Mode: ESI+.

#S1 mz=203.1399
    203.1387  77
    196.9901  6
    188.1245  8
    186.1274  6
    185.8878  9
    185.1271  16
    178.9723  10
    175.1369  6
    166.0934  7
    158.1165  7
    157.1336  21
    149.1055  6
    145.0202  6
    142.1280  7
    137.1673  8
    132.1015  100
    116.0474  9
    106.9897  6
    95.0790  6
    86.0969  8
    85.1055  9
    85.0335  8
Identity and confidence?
C9H19N2O3+; most likely C9H18N2O3 as [M+H]+. No structure assigned. Class: Carboxylic acids and derivatives. (p = 0.85). RT 0.6 min.
Possible structures for C9H18N2O3 [M+H]+ (probability): Ala-Ile, CCC(C)C(NC(=O)C(C)N)C(=O)O 0.10 | Ala-Leu, CC(C)CC(NC(=O)C(C)N)C(=O)O 0.05 | not listed 0.85

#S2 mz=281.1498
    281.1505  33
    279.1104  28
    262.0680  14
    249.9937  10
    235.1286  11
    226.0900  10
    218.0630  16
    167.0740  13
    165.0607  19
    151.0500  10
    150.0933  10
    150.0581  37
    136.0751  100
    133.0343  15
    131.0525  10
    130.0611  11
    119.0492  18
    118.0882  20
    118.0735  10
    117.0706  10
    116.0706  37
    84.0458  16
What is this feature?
Best ion formula, uncertain: C14H21N2O4+. Class: Carboxylic acids and derivatives. (p = 0.79). RT 0.7 min.

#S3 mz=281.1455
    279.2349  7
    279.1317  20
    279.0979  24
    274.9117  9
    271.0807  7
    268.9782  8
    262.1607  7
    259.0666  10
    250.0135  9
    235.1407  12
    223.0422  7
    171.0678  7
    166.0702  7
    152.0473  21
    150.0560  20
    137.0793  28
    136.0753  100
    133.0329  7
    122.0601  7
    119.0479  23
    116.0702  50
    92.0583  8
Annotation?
Neutral losses: CH2O2 to 235.1407. By mass alone: 116.0702 C5H10NO2+. RT 0.7 min.

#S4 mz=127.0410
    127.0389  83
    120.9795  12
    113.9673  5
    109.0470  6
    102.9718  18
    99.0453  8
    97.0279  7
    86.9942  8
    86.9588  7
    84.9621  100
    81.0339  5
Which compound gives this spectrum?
Reads as inorganic or metal-containing ion. This scan alone may not settle the call. (p = 0.75). RT 0.7 min.

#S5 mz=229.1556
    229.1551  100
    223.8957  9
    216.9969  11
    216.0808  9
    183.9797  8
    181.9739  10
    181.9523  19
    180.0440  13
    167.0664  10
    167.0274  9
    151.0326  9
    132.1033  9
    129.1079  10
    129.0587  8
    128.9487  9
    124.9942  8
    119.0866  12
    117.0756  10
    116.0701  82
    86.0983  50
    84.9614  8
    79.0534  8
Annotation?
Best ion formula, uncertain: C11H21N2O3+. Class: Carboxylic acids and derivatives. (p = 0.55). RT 0.8 min.

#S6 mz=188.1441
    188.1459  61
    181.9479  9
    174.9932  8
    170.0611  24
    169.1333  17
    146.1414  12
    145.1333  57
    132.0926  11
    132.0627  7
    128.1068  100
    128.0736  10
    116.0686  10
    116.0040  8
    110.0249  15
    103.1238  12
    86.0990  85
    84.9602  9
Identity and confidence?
Unknown. RT 0.8 min.

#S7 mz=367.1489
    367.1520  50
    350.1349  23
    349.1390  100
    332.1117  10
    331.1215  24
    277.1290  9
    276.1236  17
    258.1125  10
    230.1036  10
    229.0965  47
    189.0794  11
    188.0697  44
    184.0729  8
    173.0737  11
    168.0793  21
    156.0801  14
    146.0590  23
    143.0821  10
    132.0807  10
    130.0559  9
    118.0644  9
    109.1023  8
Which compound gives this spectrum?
Tentatively 1-beta-D-Glucopyranosyl-L-tryptophan, NC(Cc1cn(C2OC(CO)C(O)C(O)C2O)c2ccccc12)C(=O)O or a related isomer (C17H22N2O7, [M+H]+). This scan alone may not settle the call. (p = 0.65). RT 0.8 min.
Possible structures for C17H22N2O7 [M+H]+ (probability): 1-beta-D-Glucopyranosyl-L-tryptophan, NC(Cc1cn(C2OC(CO)C(O)C(O)C2O)c2ccccc12)C(=O)O 0.29 | Tryptophan 2-C-mannoside, NC(Cc1c(C2OC(CO)C(O)C(O)C2O)[nH]c2ccccc12)C(=O)O 0.05 | NC(Cc1c[nH]c2ccccc12)C(=O)OC1C(O)OC(CO)C(O)C1O 0.05 | NC(Cc1c[nH]c2ccccc12)C(=O)OC(C=O)C(O)C(O)C(O)CO 0.03 | not listed 0.58

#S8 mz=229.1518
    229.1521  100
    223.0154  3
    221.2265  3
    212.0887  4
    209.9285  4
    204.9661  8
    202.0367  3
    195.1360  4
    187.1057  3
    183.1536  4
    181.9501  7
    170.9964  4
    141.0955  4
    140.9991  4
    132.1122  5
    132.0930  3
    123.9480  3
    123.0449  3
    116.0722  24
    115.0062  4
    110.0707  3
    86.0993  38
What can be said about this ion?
Unknown. RT 0.9 min.

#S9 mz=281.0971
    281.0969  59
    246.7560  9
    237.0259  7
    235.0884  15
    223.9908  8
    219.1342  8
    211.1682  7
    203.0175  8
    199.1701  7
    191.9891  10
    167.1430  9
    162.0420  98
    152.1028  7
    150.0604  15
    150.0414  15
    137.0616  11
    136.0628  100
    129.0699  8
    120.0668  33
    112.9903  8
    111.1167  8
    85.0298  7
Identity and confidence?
Best ion formula, uncertain: C10H13N6O4+. (p = 0.55). RT 0.9 min.
Possible structures for C10H12N6O4 [M+H]+ (probability): 3-hydroxy-2-(7H-purin-6-ylcarbamoylamino)butanoic acid, CC(O)C(NC(=O)Nc1ncnc2nc[nH]c12)C(=O)O 0.22 | 5-(6-aminopurin-9-yl)-3,4-dihydroxyoxolane-2-carboxamide, NC(=O)C1OC(n2cnc3c(N)ncnc32)C(O)C1O 0.04 | CC(O)C(NC(=O)Nc1ncnc2[nH]ncc12)C(=O)O 0.04 | not listed 0.70

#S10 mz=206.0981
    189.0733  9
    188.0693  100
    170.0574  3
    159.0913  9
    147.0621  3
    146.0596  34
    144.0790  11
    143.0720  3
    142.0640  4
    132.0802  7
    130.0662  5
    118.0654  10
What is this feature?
Best ion formula, uncertain: C15H12N+. Possibly formed in the source. Some main peaks are unassigned, so the spectrum may be mixed. RT 0.9 min.

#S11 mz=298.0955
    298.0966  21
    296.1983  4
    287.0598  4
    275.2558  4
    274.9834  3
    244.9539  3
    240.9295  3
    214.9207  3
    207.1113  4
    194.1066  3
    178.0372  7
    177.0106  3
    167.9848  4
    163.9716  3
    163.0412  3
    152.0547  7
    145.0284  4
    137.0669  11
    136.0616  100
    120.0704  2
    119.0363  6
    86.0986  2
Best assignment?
Tentatively 5'-methylthioadenosine, CSCC1OC(n2cnc3c(N)ncnc32)C(O)C1O (C11H15N5O3S, [M+H]+). Class: 5'-deoxyribonucleosides. (p = 0.56). RT 1.1 min.
Possible structures for C11H15N5O3S [M+H]+ (probability): 5'-methylthioadenosine, CSCC1OC(n2cnc3c(N)ncnc32)C(O)C1O 0.56 | CSC1C(O)C(CO)OC1n1cnc2c(N)ncnc21 0.11 | CC1(n2cnc3c(N)ncnc32)OC(CO)C(O)C1S 0.03 | not listed 0.30

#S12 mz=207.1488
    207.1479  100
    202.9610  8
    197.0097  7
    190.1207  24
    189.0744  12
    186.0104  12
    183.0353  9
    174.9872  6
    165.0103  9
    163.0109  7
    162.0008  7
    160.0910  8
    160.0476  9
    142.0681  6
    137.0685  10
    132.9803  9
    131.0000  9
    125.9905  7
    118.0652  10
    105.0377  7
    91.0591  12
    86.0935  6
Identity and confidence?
Composition C12H19N2O+; not identified further. This scan alone may not settle the call. RT 1.1 min.

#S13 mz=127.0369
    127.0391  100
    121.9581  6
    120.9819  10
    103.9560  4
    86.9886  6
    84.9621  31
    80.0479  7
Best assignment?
Reads as inorganic or metal-containing ion. This scan alone may not settle the call. (p = 0.73). RT 1.2 min.

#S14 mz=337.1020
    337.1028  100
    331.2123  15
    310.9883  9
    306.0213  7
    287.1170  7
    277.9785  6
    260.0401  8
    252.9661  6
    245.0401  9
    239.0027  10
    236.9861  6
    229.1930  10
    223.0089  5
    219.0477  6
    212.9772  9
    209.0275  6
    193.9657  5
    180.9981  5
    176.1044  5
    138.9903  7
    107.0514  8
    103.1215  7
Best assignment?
Best ion formula, uncertain: C19H17N2O2S+. This scan alone may not settle the call. RT 1.4 min.

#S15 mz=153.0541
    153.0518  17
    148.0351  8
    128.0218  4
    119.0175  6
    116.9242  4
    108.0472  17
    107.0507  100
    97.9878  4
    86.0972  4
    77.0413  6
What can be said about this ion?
Likely 4-hydroxyphenylacetic acid, O=C(O)Cc1ccc(O)cc1 (C8H8O3, [M+H]+). (p = 0.70). RT 1.4 min.
Possible structures for C8H8O3 [M+H]+ (probability): 4-hydroxyphenylacetic acid, O=C(O)Cc1ccc(O)cc1 0.70 | not listed 0.30

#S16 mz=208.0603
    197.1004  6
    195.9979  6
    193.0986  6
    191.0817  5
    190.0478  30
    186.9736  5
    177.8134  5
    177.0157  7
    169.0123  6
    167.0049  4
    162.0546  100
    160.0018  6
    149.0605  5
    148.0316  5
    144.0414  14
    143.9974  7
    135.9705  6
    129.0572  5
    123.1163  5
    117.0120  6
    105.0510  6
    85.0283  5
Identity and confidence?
C10H10NO4+; most likely C10H9NO4 as [M+H]+. No structure assigned. (p = 0.78). RT 1.5 min.

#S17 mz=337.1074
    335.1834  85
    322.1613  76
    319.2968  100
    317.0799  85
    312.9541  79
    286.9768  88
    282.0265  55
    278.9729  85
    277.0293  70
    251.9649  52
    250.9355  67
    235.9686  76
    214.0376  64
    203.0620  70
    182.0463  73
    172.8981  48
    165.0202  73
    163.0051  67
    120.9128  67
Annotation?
Best ion formula, uncertain: C18H18NaO5+. Another ion of the same compound would help confirm this. RT 1.5 min.

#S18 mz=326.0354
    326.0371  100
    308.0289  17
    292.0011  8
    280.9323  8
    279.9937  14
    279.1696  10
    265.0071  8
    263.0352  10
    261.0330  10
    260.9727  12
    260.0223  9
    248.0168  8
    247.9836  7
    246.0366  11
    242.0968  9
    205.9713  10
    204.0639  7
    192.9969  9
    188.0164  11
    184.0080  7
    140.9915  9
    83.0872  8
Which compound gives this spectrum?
Best ion formula, uncertain: C11H12N5O3S2+. This scan alone may not settle the call. RT 1.5 min.

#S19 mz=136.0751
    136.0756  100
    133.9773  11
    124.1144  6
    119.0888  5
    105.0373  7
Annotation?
Composition C8H10NO+; not identified further. This scan alone may not settle the call. RT 1.7 min.

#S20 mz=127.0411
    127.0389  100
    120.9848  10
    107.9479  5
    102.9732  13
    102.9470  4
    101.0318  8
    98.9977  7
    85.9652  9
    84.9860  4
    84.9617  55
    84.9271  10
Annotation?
Reads as inorganic or metal-containing ion. This scan alone may not settle the call. (p = 0.59). RT 1.7 min.

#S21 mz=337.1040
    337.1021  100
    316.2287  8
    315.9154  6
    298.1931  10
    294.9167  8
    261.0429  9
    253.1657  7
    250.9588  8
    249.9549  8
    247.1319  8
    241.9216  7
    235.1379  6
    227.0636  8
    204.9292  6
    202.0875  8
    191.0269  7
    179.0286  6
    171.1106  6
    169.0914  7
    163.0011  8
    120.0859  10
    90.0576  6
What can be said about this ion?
Composition C18H18NaO5+; not identified further. Another ion of the same compound would help confirm this. RT 1.8 min.

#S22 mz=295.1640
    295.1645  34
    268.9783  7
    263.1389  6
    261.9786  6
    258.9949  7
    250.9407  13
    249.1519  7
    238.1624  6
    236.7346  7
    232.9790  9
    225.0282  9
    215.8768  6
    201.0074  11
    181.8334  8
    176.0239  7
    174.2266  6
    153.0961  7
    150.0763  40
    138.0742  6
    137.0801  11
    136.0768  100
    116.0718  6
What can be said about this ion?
Best ion formula, uncertain: C15H23N2O4+. Class: Carboxylic acids and derivatives. (p = 0.59). RT 1.8 min.

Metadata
Sample origin: Homo sapiens
Mass spectrometer: impact
Preparation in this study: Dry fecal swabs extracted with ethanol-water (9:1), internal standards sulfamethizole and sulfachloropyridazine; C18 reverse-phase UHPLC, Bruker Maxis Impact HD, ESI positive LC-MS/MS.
Material: feces
Time: day 2
Clinical group: healthy
Method: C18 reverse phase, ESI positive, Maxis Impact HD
Extract: ethanol-water (9:1)
Study: Malawi Legume Study
